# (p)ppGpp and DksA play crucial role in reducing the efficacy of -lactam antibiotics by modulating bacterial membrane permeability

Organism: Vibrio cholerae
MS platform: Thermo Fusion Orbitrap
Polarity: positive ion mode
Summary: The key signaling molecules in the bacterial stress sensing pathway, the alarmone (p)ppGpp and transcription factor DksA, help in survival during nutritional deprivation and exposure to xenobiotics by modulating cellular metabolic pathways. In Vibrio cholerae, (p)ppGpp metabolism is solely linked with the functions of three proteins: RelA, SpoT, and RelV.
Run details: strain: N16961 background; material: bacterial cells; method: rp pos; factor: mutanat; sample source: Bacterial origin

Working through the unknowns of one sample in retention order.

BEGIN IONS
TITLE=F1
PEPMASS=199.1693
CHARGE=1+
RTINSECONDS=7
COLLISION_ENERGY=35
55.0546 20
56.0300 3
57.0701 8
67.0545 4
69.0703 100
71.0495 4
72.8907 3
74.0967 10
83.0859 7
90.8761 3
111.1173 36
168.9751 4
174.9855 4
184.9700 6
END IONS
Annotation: Likely formula C12H22O2 ([M+H]+, ion C12H23O2+). (p = 0.87).
Annotated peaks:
- 111.1173 = C8H15+ loss of C4H8O2
- 83.0859 = C6H11+
- 71.0495 = C4H7O+
- 69.0703 = C5H9+
- 57.0701 = C4H9+
- 55.0546 = C4H7+

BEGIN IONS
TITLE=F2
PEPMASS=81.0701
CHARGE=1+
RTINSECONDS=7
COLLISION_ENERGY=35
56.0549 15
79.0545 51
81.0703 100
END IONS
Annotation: The ion is C6H9+. This scan alone may not settle the call.

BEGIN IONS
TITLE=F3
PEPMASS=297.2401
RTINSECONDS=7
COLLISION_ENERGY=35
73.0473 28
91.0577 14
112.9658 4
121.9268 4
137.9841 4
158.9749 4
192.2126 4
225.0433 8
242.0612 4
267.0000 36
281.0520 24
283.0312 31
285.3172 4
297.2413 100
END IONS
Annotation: The ion is C16H34NaO3+. This ion alone may not settle the call. Much of the strong signal is not assigned to this ion.
